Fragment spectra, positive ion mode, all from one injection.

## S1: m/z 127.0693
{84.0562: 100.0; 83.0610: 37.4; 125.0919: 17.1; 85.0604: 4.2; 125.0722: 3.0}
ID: Ion C5H8N3O+, likely [M+H]+ of C5H7N3O; structure open. The selected precursor is its M+1 isotope peak. Estimated probability 0.78. Retention time: 729 s.

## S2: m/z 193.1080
{176.1058: 100.0; 151.0979: 93.6 [C7H11N4+ (C2H2O lost)]; 149.0826: 79.8 [C7H9N4+ (C2H4O lost)]; 124.0872: 72.9 [C6H10N3+ (C3H3NO lost)]; 135.0793: 57.0; 110.0716: 56.6 [C5H8N3+ (C4H5NO lost)]; 161.0844: 33.8; 134.0715: 32.2 [C7H8N3+ (C2H5NO lost)]; 69.9938: 30.7; 111.0796: 29.4; 175.1005: 25.1; 108.0686: 24.9; 152.1057: 23.6; 84.0459: 21.9 [C4H6NO+ (C5H7N3 lost)]; 193.1088: 21.7 [C9H13N4O+ (precursor)]; 56.0504: 20.5 [C3H6N+ (C6H7N3O lost)]; 94.0533: 17.4; 149.0963: 16.3}
ID: Tentative composition C9H13N4O+. Estimated probability 0.75. Retention time: 729 s.

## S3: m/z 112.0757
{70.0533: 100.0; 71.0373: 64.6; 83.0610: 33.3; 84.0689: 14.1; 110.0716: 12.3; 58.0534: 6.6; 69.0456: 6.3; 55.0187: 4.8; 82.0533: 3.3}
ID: Tentative composition C6H10NO+. Much of the strong signal is not assigned to this ion. Retention time: 729 s.

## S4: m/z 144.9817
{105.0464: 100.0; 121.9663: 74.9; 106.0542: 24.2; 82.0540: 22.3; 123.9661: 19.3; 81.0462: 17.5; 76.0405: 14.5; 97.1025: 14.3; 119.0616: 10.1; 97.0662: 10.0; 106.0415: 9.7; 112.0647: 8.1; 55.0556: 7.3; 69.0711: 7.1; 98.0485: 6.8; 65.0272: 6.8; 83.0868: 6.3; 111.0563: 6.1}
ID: Likely inorganic or metal-containing ion. A better scan would help confirm this. Estimated probability 0.74. Retention time: 730 s.

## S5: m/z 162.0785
{120.0559: 100.0 [C6H6N3+ (CH2N2 lost)]; 79.0298: 68.7 [C4H3N2+ (C3H5N3 lost)]; 54.0347: 44.8 [C3H4N+ (C4H4N4 lost)]; 93.0452: 41.8 [C5H5N2+ (C2H3N3 lost)]; 68.0503: 41.0 [C4H6N+ (C3H2N4 lost)]; 122.0716: 40.8 [C6H8N3+ (CN2 lost)]; 81.0454: 39.8 [C4H5N2+ (C3H3N3 lost)]; 82.0532: 29.6; 123.0794: 25.2; 121.0653: 12.8; 140.0820: 8.5; 122.0492: 5.2; 134.0732: 4.8; 136.0885: 4.5; 95.0618: 4.3 [C5H7N2+ (C2HN3 lost)]; 96.0460: 3.7; 80.0339: 3.5; 66.0350: 3.3}
ID: Tentative composition C7H8N5+. This spectrum alone may not be enough to confirm it. Estimated probability 0.54. Retention time: 730 s.

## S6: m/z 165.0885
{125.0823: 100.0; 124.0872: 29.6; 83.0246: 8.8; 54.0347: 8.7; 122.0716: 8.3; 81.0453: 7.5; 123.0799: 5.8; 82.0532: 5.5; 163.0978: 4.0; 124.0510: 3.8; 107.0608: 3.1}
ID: Ion formula C8H14NaO2+; adduct and structure open. This ion alone may not settle the call. Much of the strong signal is not assigned to this ion. Retention time: 730 s.

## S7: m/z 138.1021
{98.0717: 100.0 [C4H8N3+ (C3H4 lost)]; 58.0296: 72.1; 122.0714: 56.6 [C6H8N3+ (CH4 lost)]; 98.0480: 55.5; 69.0454: 55.3 [C3H5N2+ (C4H7N lost)]; 99.0558: 38.2; 95.0609: 38.1 [C5H7N2+ (C2H5N lost)]; 96.0560: 30.5 [C4H6N3+ (C3H6 lost)]; 81.0215: 25.0; 136.0873: 15.0; 68.0508: 13.9 [C4H6N+ (C3H6N2 lost)]; 55.0425: 12.0; 120.0559: 11.1; 56.0504: 10.8 [C3H6N+ (C4H6N2 lost)]; 55.0299: 9.3 [C2H3N2+ (C5H9N lost)]; 54.0351: 9.1 [C3H4N+ (C4H8N2 lost)]; 99.0330: 7.6; 57.0221: 7.5}
ID: Ion C7H12N3+, likely [M+H]+ of C7H11N3; structure open. Estimated probability 0.86. Retention time: 730 s.

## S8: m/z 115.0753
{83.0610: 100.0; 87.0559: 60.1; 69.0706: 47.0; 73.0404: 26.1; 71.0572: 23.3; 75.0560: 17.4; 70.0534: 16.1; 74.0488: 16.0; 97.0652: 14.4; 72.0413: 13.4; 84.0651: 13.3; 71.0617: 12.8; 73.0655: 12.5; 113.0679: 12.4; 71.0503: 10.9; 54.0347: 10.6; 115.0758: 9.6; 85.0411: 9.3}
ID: Ion C6H11O2+, likely [M+H]+ of C6H10O2; structure open. Much of the strong signal is not assigned to this ion. Retention time: 731 s.

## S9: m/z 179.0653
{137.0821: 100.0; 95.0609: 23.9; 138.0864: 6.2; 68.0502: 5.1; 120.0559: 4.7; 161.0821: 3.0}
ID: Small ions: 95.0609 C5H7N2+, 68.0502 C4H6N+. Retention time: 731 s.

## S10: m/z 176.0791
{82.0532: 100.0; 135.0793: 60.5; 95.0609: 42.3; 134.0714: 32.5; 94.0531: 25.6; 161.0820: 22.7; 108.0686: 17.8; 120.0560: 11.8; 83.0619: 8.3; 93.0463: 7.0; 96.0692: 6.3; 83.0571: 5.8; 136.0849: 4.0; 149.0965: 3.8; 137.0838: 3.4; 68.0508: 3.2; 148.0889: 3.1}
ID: Small ions: 95.0609 C5H7N2+, 83.0619 C4H7N2+. Retention time: 731 s.

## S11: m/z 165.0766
{125.0823: 100.0; 124.0871: 25.1; 83.0246: 7.3 [C3H3N2O+ (C4H6N2 lost)]; 54.0347: 6.9 [C3H4N+ (C4H5N3O lost)]; 81.0454: 6.8 [C4H5N2+ (C3H4N2O lost)]; 122.0714: 6.1 [C6H8N3+ (HNCO lost)]; 82.0531: 5.3; 123.0798: 4.1}
ID: Tentative composition C7H9N4O+. This ion alone may not settle the call. Estimated probability 0.65. Retention time: 731 s.

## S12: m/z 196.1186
{179.0926: 100.0 [C8H11N4O+ (NH3 lost)]; 137.0821: 72.1 [C6H9N4+ (C2H5NO lost)]; 113.0825: 31.7 [C4H9N4+ (C4H5NO lost)]; 155.0926: 28.5 [C6H11N4O+ (C2H3N lost)]; 95.0609: 5.9 [C5H7N2+ (C3H7N3O lost)]; 180.0963: 5.8; 96.0561: 4.6 [C4H6N3+ (C4H8N2O lost)]}
ID: Ion C8H14N5O+, likely [M+H]+ of C8H13N5O; structure open. Estimated probability 0.77. Retention time: 731 s.

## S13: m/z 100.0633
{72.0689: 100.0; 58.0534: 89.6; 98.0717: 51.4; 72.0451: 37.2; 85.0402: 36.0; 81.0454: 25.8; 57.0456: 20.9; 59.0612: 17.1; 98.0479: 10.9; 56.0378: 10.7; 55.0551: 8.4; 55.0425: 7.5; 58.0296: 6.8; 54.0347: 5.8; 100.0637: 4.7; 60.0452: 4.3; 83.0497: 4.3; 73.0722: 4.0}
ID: Precursor loses CO to 72.0689, C2H2O to 58.0534. Small ions: 85.0402 C3H5N2O+, 72.0451 C3H6NO+, 59.0612 C2H7N2+, 58.0296 C2H4NO+, 57.0456 C2H5N2+, 55.0551 C4H7+, 54.0347 C3H4N+. Retention time: 732 s.

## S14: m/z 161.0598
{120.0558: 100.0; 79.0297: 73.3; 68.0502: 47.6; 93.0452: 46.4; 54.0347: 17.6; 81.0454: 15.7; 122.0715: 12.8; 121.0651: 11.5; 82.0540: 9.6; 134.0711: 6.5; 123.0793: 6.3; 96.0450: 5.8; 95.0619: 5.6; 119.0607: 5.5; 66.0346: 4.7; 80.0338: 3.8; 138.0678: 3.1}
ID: Small ions: 95.0619 C5H7N2+, 81.0454 C4H5N2+, 68.0502 C4H6N+, 54.0347 C3H4N+. Retention time: 732 s.

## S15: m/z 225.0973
{137.0822: 100.0 [C6H9N4+ (C3H4O3 lost)]; 179.0927: 79.6 [C8H11N4O+ (CH2O2 lost)]; 165.0772: 56.0 [C7H9N4O+ (C2H4O2 lost)]; 113.0825: 32.1 [C4H9N4+ (C5H4O3 lost)]; 183.0876: 25.2 [C7H11N4O2+ (C2H2O lost)]; 95.0609: 19.0 [C5H7N2+ (C4H6N2O3 lost)]; 161.0822: 13.0 [C8H9N4+ (CH2O2 + H2O lost)]; 155.0927: 12.2 [C6H11N4O+ (C3H2O2 lost)]; 141.0770: 11.7 [C5H9N4O+ (C4H4O2 lost)]; 197.1032: 9.3 [C8H13N4O2+ (CO lost)]; 180.0961: 5.9; 207.0880: 5.6 [C9H11N4O2+ (H2O lost)]; 138.0865: 5.5; 166.0813: 5.4; 96.0571: 4.2 [C4H6N3+ (C5H7NO3 lost)]; 68.0508: 4.2 [C4H6N+ (C5H7N3O3 lost)]; 120.0569: 3.3}
ID: Ion C9H13N4O3+, likely [M+H]+ of C9H12N4O3; structure open. Estimated probability 0.85. Retention time: 734 s.

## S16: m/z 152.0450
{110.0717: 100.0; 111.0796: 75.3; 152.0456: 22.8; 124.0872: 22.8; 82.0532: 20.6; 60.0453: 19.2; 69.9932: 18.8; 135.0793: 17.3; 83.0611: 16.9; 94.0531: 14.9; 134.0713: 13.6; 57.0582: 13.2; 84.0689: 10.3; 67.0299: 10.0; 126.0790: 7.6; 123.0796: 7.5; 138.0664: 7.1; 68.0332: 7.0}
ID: Small ions: 83.0611 C4H7N2+, 67.0299 C3H3N2+, 60.0453 C2H6NO+. Retention time: 735 s.

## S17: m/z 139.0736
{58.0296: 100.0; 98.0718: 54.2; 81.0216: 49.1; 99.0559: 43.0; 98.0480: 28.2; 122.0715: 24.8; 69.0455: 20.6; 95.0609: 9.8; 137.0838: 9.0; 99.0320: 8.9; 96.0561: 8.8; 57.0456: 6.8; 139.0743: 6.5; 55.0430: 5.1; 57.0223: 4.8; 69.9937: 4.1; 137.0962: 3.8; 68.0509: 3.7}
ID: Small ions: 99.0559 C4H7N2O+, 95.0609 C5H7N2+, 69.0455 C3H5N2+. Retention time: 735 s.

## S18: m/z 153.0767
{110.0716: 100.0 [C5H8N3+ (HNCO lost)]; 111.0797: 68.6; 124.0872: 23.2; 60.0452: 22.1 [C2H6NO+ (C4H3N3 lost)]; 82.0532: 20.7; 83.0610: 19.3 [C4H7N2+ (C2H2N2O lost)]; 69.9931: 18.9; 94.0531: 14.9; 135.0793: 14.5; 57.0581: 14.1; 134.0712: 13.0; 84.0688: 11.8; 112.0880: 11.8; 93.0452: 7.6 [C5H5N2+ (CH4N2O lost)]; 126.0787: 7.0; 123.0808: 6.6; 138.0663: 6.5; 136.0878: 5.6}
ID: Tentative composition C6H9N4O+. This ion alone may not settle the call. Estimated probability 0.86. Retention time: 736 s.

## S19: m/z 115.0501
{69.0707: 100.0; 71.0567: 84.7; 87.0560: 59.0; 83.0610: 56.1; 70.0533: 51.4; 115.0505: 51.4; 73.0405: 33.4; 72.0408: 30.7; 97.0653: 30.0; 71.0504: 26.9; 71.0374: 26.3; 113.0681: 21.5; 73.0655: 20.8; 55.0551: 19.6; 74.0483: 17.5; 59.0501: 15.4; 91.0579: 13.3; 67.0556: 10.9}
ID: Ion C4H7N2O2+, likely [M+H]+ of C4H6N2O2; structure open. Retention time: 736 s.

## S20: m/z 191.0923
{149.0822: 100.0 [C7H9N4+ (C2H2O lost)]; 67.0299: 27.8 [C3H3N2+ (C6H8N2O lost)]; 121.0639: 22.4; 161.0829: 11.1 [C8H9N4+ (CH2O lost)]; 148.0888: 10.2 [C8H10N3+ (HNCO lost)]; 189.1161: 9.3; 69.9937: 8.8; 108.0571: 8.8 [C5H6N3+ (C4H5NO lost)]; 151.1001: 7.9; 150.0880: 7.4; 107.0619: 7.2 [C6H7N2+ (C3H4N2O lost)]; 120.0575: 6.4; 148.0760: 6.1; 81.0460: 3.6; 173.0837: 3.3; 175.0998: 3.2; 191.0942: 3.2 [C9H11N4O+ (precursor)]; 83.0617: 3.1}
ID: Ion C9H11N4O+, likely [M+H]+ of C9H10N4O; structure open. Estimated probability 0.77. Retention time: 736 s.

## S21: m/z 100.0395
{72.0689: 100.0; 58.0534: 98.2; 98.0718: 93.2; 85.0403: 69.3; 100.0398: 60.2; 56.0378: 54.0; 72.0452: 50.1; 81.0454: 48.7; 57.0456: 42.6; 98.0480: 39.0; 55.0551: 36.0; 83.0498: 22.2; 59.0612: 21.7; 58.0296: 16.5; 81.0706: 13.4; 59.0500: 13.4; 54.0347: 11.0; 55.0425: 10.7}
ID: Tentative composition C4H6NO2+. This spectrum alone may not be enough to confirm it. Much of the strong signal is not assigned to this ion. Retention time: 737 s.

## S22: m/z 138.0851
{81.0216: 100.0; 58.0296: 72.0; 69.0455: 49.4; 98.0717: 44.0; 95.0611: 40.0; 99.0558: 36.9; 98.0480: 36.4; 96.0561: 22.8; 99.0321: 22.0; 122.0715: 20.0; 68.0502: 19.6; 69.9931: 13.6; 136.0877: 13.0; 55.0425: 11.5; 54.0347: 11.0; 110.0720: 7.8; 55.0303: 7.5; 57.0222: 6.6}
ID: Unassigned. Retention time: 738 s.

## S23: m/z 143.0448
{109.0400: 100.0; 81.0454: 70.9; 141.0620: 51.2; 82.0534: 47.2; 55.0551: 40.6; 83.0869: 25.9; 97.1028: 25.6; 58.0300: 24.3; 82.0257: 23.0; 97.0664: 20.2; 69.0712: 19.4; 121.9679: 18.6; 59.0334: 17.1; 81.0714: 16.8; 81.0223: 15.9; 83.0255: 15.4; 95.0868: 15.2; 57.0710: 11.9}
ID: Ion C5H7N2O3+, likely [M+H]+ of C5H6N2O3; structure open. Retention time: 739 s.

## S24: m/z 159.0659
{120.0558: 100.0 [C6H6N3+ (C2HN lost)]; 79.0297: 58.3 [C4H3N2+ (C4H4N2 lost)]; 93.0452: 53.7 [C5H5N2+ (C3H2N2 lost)]; 68.0502: 43.2; 121.0636: 16.3; 96.0449: 12.9; 134.0713: 12.6; 119.0606: 11.5 [C7H7N2+ (CN2 lost)]; 95.0609: 10.6; 66.0346: 5.6 [C4H4N+ (C4H3N3 lost)]; 92.0501: 5.2 [C6H6N+ (C2HN3 lost)]; 111.0556: 4.9; 54.0347: 4.5 [C3H4N+ (C5H3N3 lost)]; 67.0298: 4.4 [C3H3N2+ (C5H4N2 lost)]; 108.0559: 4.2; 69.0455: 3.9}
ID: Tentative composition C8H7N4+. This spectrum alone may not be enough to confirm it. Estimated probability 0.66. Retention time: 739 s.

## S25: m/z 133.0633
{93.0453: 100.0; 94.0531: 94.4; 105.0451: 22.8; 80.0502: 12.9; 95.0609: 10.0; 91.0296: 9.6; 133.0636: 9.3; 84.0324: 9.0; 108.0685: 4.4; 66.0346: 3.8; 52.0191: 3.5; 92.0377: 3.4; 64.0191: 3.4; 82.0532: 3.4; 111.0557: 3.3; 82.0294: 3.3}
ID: Small ions: 95.0609 C5H7N2+, 80.0502 C5H6N+. Retention time: 739 s.

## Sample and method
Source given for the study: Law enforcement seizures, Powder
Sample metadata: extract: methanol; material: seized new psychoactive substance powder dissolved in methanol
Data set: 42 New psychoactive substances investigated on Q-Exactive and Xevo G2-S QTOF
